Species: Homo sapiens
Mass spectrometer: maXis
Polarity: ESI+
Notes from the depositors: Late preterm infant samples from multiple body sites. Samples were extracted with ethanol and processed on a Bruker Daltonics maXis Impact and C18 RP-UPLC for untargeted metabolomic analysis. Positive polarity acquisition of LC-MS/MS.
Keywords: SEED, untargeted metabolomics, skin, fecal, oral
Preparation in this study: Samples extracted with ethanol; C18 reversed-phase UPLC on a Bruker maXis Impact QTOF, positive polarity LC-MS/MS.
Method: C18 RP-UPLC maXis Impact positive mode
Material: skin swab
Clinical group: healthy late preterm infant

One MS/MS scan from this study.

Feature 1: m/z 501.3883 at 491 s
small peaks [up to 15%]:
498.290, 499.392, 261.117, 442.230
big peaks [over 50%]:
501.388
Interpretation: Tentative composition C32H51O4+. The selected precursor is its M+2 isotope peak.
